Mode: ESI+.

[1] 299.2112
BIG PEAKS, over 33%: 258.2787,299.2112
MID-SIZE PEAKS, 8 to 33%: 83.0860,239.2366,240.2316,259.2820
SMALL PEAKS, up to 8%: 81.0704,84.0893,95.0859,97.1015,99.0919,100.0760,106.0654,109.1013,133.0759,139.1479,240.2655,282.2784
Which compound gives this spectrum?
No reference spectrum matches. Formula: undetermined. Low-mass fragments fit 133.0759 C8H9N2+, 106.0654 C7H8N+, 97.1015 C7H13+, 95.0859 C7H11+, 83.0860 C6H11+, 81.0704 C6H9+. Observed at 311 s.

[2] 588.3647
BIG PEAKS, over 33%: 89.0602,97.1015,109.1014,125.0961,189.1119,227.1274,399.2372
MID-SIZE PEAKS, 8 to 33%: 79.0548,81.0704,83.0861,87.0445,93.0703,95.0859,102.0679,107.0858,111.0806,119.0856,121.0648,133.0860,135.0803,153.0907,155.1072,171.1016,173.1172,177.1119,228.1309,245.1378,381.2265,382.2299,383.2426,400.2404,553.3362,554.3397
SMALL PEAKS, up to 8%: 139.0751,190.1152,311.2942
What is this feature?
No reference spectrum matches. Formula: undetermined. Low-mass fragments fit 173.1172 C9H17O3+, 171.1016 C9H15O3+, 155.1072 C9H15O2+, 135.0803 C9H11O+, 133.0860 C6H13O3+, 121.0648 C8H9O+, 119.0856 C9H11+, 111.0806 C7H11O+, 109.1014 C8H13+, 107.0858 C8H11+, 97.1015 C7H13+, 95.0859 C7H11+, 93.0703 C7H9+, 89.0602 C4H9O2+, 87.0445 C4H7O2+, 83.0861 C6H11+, 81.0704 C6H9+, 79.0548 C6H7+. Observed at 312 s.

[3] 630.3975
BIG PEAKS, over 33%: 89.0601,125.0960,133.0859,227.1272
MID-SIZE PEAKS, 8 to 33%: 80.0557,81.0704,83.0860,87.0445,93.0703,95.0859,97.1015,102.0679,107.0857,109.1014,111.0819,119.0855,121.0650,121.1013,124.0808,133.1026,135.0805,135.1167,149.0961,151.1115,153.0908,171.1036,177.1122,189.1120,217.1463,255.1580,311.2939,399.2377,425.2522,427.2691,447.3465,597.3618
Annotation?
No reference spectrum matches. Ranked ion formulas (unconfirmed): C36H56NO8+, score 0.16. Low-mass fragments fit 151.1115 C10H15O+, 149.0961 C10H13O+, 135.1167 C10H15+, 135.0805 C9H11O+, 133.0859 C6H13O3+, 121.1013 C9H13+, 121.0650 C8H9O+, 119.0855 C9H11+, 109.1014 C8H13+, 107.0857 C8H11+, 97.1015 C7H13+, 95.0859 C7H11+, 93.0703 C7H9+, 89.0601 C4H9O2+, 87.0445 C4H7O2+, 83.0860 C6H11+, 81.0704 C6H9+. Observed at 313 s.

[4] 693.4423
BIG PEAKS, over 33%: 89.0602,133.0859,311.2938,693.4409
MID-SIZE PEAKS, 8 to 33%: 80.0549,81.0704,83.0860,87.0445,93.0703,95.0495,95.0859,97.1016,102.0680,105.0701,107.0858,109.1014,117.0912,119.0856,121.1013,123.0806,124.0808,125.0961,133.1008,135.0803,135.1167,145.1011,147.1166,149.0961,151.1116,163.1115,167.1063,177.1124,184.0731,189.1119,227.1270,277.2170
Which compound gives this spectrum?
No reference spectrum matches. Ranked ion formulas (unconfirmed): C35H65O13+, score 0.22. Low-mass fragments fit 163.1115 C11H15O+, 151.1116 C10H15O+, 149.0961 C10H13O+, 147.1166 C11H15+, 145.1011 C11H13+, 135.1167 C10H15+, 135.0803 C9H11O+, 133.1008 C10H13+, 133.0859 C6H13O3+, 123.0806 C8H11O+, 121.1013 C9H13+, 119.0856 C9H11+, 117.0912 C6H13O2+, 109.1014 C8H13+, 107.0858 C8H11+, 105.0701 C8H9+, 97.1016 C7H13+, 95.0859 C7H11+, 95.0495 C6H7O+, 93.0703 C7H9+, 89.0602 C4H9O2+, 87.0445 C4H7O2+, 83.0860 C6H11+, 81.0704 C6H9+. Observed at 314 s.

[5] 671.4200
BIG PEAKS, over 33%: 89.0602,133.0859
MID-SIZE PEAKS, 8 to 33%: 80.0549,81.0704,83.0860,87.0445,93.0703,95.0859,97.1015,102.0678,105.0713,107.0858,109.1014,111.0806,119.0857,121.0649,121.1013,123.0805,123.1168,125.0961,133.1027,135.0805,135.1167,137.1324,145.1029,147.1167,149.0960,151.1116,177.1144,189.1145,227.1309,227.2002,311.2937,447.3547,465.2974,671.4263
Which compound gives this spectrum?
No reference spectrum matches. Formula: undetermined. Low-mass fragments fit 151.1116 C10H15O+, 149.0960 C10H13O+, 147.1167 C11H15+, 137.1324 C10H17+, 135.1167 C10H15+, 135.0805 C9H11O+, 133.0859 C6H13O3+, 123.1168 C9H15+, 123.0805 C8H11O+, 121.1013 C9H13+, 121.0649 C8H9O+, 119.0857 C9H11+, 111.0806 C7H11O+, 109.1014 C8H13+, 107.0858 C8H11+, 97.1015 C7H13+, 95.0859 C7H11+, 93.0703 C7H9+, 89.0602 C4H9O2+, 87.0445 C4H7O2+, 83.0860 C6H11+, 81.0704 C6H9+. Observed at 315 s.

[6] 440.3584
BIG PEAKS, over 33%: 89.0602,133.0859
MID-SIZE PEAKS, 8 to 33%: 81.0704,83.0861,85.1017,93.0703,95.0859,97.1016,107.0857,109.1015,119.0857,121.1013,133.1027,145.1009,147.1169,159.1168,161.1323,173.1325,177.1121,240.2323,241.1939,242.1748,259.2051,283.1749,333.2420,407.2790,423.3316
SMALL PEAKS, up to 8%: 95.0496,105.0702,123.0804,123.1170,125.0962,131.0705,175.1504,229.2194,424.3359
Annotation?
Ion formula C22H50NO7+; adduct and structure open. Likely class: Organooxygen compounds. This scan alone may not settle the call. Estimated probability 0.95. Observed at 316 s.
Peak assignments: m/z 81.0704 C6H9+; m/z 83.0861 C6H11+; m/z 85.1017 C6H13+; m/z 89.0602 C4H9O2+; m/z 93.0703 C7H9+; m/z 95.0496 C6H7O+; m/z 95.0859 C7H11+; m/z 97.1016 C7H13+; m/z 105.0702 C8H9+; m/z 107.0857 C8H11+; m/z 109.1015 C8H13+; m/z 119.0857 C9H11+; m/z 121.1013 C9H13+; m/z 123.0804 C8H11O+; m/z 123.1170 C9H15+; m/z 131.0705 C6H11O3+; m/z 133.0859 C6H13O3+; m/z 145.1009 C11H13+; m/z 147.1169 C11H15+; m/z 159.1168 C12H15+; m/z 161.1323 C12H17+; m/z 173.1325 C13H17+; m/z 177.1121 C8H17O4+; m/z 240.2323 C15H30NO+; m/z 241.1939 C18H25+ (loss of C4H25NO7); m/z 242.1748 C13H24NO3+ (loss of C9H26O4); m/z 283.1749 C12H27O7+ (loss of C10H23N); m/z 423.3316 C22H47O7+ (loss of NH3)

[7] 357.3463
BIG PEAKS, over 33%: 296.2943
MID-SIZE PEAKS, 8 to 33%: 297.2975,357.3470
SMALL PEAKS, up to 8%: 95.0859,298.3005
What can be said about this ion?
[M+H]+ of C21H44N2O2; a weak lead is 3-(hexadecanoylamino)-N,N-dimethylpropan-1-amine oxide, CCCCCCCCCCCCCCCC(=O)NCCC[N+](C)(C)[O-] or something close to it. Estimated probability 0.63. Observed at 318 s.
Possible structures for C21H44N2O2 [M+H]+ (probability): 3-(hexadecanoylamino)-N,N-dimethylpropan-1-amine oxide, CCCCCCCCCCCCCCCC(=O)NCCC[N+](C)(C)[O-], p=63%; something else, p=37%
Peak assignments: m/z 296.2943 C19H38NO+ (loss of C2H7NO); m/z 357.3470 C21H45N2O2+ (precursor)

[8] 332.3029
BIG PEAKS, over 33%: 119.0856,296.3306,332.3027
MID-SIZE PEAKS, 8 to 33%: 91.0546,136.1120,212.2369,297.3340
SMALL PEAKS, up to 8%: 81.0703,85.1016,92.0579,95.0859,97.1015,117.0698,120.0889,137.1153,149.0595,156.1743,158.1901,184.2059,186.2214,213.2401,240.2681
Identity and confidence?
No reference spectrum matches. Formula: undetermined. Low-mass fragments fit 158.1901 C10H24N+, 119.0856 C9H11+, 91.0546 C7H7+. Observed at 319 s.

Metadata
Source given for the study: environmental samples
MS platform: Q Exactive
Extract: 50% ethanol swab
Setting: roommates apartment
Material: surface swab
Study: MS Human Habitat Group 4
Tags: Room, floor, furniture, environment
MassIVE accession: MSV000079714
